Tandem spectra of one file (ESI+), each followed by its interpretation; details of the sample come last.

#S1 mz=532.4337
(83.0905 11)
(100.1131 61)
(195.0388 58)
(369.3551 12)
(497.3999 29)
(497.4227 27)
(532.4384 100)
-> Precursor loses H2O + NH3 to 497.3999. Low-mass fragments fit 100.1131 C6H14N+. No formula scored well. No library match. Retention 5.3 min.

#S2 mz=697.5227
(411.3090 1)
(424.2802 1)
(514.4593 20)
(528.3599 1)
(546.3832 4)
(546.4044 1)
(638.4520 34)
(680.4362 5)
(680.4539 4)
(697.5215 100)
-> Probably SM 32:1;O2, C37H75N2O6P, as [M+Na]+. (p = 0.86). Retention 5.3 min.
Peak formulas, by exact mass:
  638.4520: C34H66NNaO6P+ loss of C3H9N
  697.5215: precursor

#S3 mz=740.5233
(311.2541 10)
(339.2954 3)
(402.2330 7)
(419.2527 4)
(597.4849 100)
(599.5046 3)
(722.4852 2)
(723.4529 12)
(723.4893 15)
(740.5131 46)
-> C41H75NO8P+; most likely C41H71O8P as [M+NH4]+. No structure assigned. (p = 0.79). Retention 5.3 min.
Structure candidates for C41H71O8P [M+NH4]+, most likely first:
  CCCCCC=CCC=CCC=CCC=CCCCC(=O)OC(COC(=O)CCCCCCCC=CCCCCCC)COP(=O)(O)OCC (in silico) 11%
  CCC=CCC=CCC=CCC=CCCCCC(=O)OC(COC(=O)CCCCCCCC=CCCCCCCCC)COP(=O)(O)OCC 7%
  other 82%

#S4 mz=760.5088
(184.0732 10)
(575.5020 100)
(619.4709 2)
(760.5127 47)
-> Best ion formula, uncertain: C40H75NO10P+. Class: Glycerophospholipids. (p = 0.87). Retention 5.3 min.
Peak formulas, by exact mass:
  184.0732: C5H15NO4P+
  575.5020: C37H67O4+ loss of C3H8NO6P
  760.5127: precursor

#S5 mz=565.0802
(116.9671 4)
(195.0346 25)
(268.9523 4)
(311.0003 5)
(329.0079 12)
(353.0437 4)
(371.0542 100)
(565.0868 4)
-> Candidate ion formulas, none certain: C27H22N2O8PS+ (100% of fragment height). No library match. Retention 5.4 min.

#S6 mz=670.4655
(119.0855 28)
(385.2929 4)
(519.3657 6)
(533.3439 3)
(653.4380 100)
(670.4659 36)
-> C40H64NO7+; most likely C40H60O7 as [M+NH4]+. No structure assigned. (p = 0.78). Retention 5.4 min.
Peak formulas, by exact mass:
  119.0855: C9H11+
  519.3657: C31H51O6+ loss of C9H13NO
  653.4380: C40H61O7+ loss of NH3
  670.4659: precursor
Structure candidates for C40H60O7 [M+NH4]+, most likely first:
  CCCCCCCCCCCCCCCCCC(=O)OCC(O)C1OC(c2ccc(C)cc2)OC2COC(c3ccc(C)cc3)OC21 30%
  CCCCCCCCCCCCCCCCCC(=O)OCC(O)C1OC(c2ccc(C)c(C)c2)OC2COC(c3ccccc3)OC21 (in silico) 3%
  CCCCCCCCCCCCCCCC(=O)OCC(O)C1OC(c2ccc(CC)cc2)OC2COC(c3ccc(CC)cc3)OC21 (in silico) 3%
  other 64%

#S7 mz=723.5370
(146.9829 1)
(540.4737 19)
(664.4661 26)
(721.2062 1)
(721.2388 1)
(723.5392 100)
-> Tentatively the lipid SM 34:2;O2 (C39H77N2O6P, [M+Na]+). (p = 0.55). Retention 5.4 min.
Peak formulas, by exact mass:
  664.4661: C36H68NNaO6P+ loss of C3H9N
  723.5392: precursor

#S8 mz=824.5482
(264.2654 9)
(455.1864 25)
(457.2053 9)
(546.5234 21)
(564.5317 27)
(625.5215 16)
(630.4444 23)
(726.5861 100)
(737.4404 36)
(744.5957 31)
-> C42H82NO12S+; most likely C42H81NO12S as [M+H]+. No structure assigned. (p = 0.79). Retention 5.5 min.
Peak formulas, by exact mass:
  546.5234: C36H68NO2+
  564.5317: C36H70NO3+
  630.4444: C30H64NO12+ loss of C12H18S
  726.5861: C42H80NO8+ loss of H2O4S
  744.5957: C42H82NO9+ loss of SO3

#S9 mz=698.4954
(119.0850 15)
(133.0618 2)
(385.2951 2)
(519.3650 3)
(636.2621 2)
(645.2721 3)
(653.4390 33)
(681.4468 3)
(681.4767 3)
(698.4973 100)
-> Precursor loses C2H7N to 653.4390. Low-mass fragments fit 119.0850 C9H11+. No formula scored well. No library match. Retention 5.5 min.

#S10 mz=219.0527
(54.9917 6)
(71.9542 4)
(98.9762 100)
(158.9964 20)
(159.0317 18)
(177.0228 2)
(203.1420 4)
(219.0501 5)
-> Reads as metal adduct ion. (p = 0.60). Retention 5.6 min.

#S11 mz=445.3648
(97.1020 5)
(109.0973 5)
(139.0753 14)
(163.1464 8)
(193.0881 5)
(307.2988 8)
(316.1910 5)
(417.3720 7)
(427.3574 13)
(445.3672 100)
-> Best ion formula, uncertain: C29H49O3+. Retention 5.6 min.

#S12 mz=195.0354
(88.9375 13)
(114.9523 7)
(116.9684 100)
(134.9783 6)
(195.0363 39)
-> Reads as inorganic or metal-containing ion. (p = 0.80). Retention 5.6 min.

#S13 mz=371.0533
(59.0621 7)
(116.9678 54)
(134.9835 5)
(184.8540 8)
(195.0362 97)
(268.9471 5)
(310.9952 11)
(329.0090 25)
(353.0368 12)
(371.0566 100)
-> Reads as metal adduct ion. (p = 0.78). Retention 5.6 min.

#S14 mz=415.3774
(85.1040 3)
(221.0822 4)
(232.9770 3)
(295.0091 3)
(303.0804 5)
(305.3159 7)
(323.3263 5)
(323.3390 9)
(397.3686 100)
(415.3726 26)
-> Tentatively the lipid MG 22:0 (C25H50O4, [M+H]+). A better scan would help confirm this. (p = 0.54). Retention 5.6 min.
Peak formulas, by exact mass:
  397.3686: C25H49O3+ loss of H2O

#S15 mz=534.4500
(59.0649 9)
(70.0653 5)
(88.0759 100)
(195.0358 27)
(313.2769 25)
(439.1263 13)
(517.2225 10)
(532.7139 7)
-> Best ion formula, uncertain: C33H60NO4+. (p = 0.72). Retention 5.6 min.
Peak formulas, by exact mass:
  70.0653: C4H8N+
  88.0759: C4H10NO+
  313.2769: C22H35N+•

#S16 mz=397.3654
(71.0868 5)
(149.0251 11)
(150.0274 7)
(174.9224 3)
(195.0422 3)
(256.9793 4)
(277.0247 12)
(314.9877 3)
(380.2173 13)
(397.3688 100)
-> Best ion formula, uncertain: C25H49O3+. Another ion of the same compound would help confirm this. Retention 5.6 min.

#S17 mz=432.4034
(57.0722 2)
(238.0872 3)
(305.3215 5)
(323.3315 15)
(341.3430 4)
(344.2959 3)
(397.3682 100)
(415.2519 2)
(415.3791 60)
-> Tentatively the lipid MG 22:0 (C25H50O4, [M+NH4]+). (p = 0.66). Retention 5.6 min.
Peak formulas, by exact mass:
  305.3215: C22H41+ loss of C3H13NO4
  323.3315: C22H43O+ loss of C3H11NO3
  397.3682: C25H49O3+ loss of H2O + NH3
  415.3791: C25H51O4+ loss of NH3

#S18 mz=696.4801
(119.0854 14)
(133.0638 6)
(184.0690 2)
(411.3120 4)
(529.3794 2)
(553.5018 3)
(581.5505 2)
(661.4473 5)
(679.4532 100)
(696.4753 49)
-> Precursor loses NH3 to 679.4532. Low-mass fragments fit 119.0854 C9H11+. No formula scored well. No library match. Retention 5.7 min.

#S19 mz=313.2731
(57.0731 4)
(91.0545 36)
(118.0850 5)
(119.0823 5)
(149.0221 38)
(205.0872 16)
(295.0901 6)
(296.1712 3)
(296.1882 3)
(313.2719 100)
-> The ion is C19H37O3+. A better scan would help confirm this. Retention 5.7 min.

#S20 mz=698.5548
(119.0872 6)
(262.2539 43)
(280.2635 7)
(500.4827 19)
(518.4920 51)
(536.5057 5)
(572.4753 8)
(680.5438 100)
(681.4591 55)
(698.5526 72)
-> Tentatively the lipid HexCer 34:2;O2 (C40H75NO8, [M+H]+). (p = 0.50). Retention 5.7 min.
Peak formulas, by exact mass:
  262.2539: C18H32N+
  280.2635: C18H34NO+
  500.4827: C34H62NO+ loss of C6H14O7
  518.4920: C34H64NO2+ loss of C6H12O6
  536.5057: C34H66NO3+ loss of C6H10O5
  680.5438: C40H74NO7+ loss of H2O
  698.5526: precursor

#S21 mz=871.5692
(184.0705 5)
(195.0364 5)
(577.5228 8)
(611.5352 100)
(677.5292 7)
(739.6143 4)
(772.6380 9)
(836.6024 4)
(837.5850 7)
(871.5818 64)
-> C47H84O12P+; most likely C47H83O12P as [M+H]+. No structure assigned. Class: Glycerophospholipids. (p = 0.84). Retention 5.7 min.
Peak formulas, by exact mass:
  577.5228: C37H69O4+
  677.5292: C41H74O5P+ loss of C6H10O7

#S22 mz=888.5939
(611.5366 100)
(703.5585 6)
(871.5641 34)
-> C47H87NO12P+; most likely C47H83O12P as [M+NH4]+. No structure assigned. Class: Glycerophospholipids. (p = 0.82). Retention 5.7 min.
Peak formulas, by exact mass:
  611.5366: C41H71O3+
  871.5641: C47H84O12P+ loss of NH3

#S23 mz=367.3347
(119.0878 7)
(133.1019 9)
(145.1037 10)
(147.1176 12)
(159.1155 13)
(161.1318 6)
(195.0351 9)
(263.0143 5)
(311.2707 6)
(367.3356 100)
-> The ion is C27H43+. Retention 5.7 min.

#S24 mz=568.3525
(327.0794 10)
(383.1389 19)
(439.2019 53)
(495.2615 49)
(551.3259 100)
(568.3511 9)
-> C34H51NO4P+; most likely C34H47O4P as [M+NH4]+. No structure assigned. (p = 0.90). Retention 5.7 min.
Peak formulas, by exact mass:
  327.0794: C18H16O4P+
  383.1389: C22H24O4P+ loss of C12H27N
  439.2019: C26H32O4P+ loss of C8H19N
  551.3259: C34H48O4P+ loss of NH3
  568.3511: precursor
Structure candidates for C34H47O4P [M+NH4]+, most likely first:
  bis(2,4-ditert-butylphenyl) phenyl phosphate, CC(C)(C)c1ccc(OP(=O)(Oc2ccccc2)Oc2ccc(C(C)(C)C)cc2C(C)(C)C)c(C(C)(C)C)c1 22%
  CC(C)(C)c1ccc(OP(=O)(Oc2ccc(C(C)(C)C)cc2)Oc2ccc(C(C)(C)C)cc2C(C)(C)C)cc1 (in silico) 12%
  other 66%

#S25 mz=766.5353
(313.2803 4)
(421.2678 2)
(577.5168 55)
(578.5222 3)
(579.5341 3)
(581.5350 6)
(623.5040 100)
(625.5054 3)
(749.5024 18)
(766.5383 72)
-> Best ion formula, uncertain: C43H77NO8P+. (p = 0.65). Retention 5.7 min.
Peak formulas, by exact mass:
  577.5168: C37H69O4+ loss of C6H8NO4P
  766.5383: precursor

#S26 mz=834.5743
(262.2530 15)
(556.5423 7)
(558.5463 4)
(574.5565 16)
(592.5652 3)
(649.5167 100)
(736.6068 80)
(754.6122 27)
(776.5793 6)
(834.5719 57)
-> Probably SHexCer 38:2;O2, C44H83NO11S, as [M+H]+. (p = 0.75). Retention 5.8 min.
Peak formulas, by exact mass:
  262.2530: C18H32N+
  574.5565: C38H72NO2+
  649.5167: C43H69O4+ loss of CH15NO7S
  736.6068: C44H82NO7+ loss of H2O4S
  834.5719: precursor

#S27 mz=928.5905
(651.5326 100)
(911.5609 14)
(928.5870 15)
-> Tentatively the lipid PI 40:6 (C49H83O13P, [M+NH4]+). (p = 0.58). Retention 5.8 min.
Peak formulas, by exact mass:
  911.5609: C49H84O13P+ loss of NH3
  928.5870: precursor

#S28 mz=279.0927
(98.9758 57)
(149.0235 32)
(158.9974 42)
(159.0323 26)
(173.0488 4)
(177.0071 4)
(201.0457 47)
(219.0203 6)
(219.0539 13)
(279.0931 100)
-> The ion is C18H16OP+. Much of the strong signal is not assigned to this ion. Retention 5.8 min.

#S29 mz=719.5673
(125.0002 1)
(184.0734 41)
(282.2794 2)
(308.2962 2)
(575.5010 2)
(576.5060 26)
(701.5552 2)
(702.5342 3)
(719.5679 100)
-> Best ion formula, uncertain: C39H80N2O7P+. (p = 0.65). Retention 5.8 min.
Peak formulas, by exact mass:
  184.0734: C5H15NO4P+
  282.2794: C18H36NO+
  308.2962: C20H38NO+
  701.5552: C39H78N2O6P+ loss of H2O
  719.5679: precursor

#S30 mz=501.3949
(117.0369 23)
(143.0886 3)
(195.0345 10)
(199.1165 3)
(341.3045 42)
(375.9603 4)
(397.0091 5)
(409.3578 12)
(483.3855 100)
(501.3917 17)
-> Precursor loses H2O to 483.3855. Candidate ion formulas, none certain: C29H57O4S+ (63% of fragment height). If right, neutral C29H56O4S, [M+H]+. Assuming C29H57O4S+: main product ions: 483.3855 C29H55O3S+, 341.3045 C21H41O3+, 117.0369 C5H9OS+. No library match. Retention 5.8 min.

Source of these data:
Species: Mus musculus
This injection: treatment: control diet; method: QTOF positive mode; time: 36 weeks of age; strain: BL6 (C57BL/6J); genotype: db/+ heterozygote; material: sciatic nerve
Project: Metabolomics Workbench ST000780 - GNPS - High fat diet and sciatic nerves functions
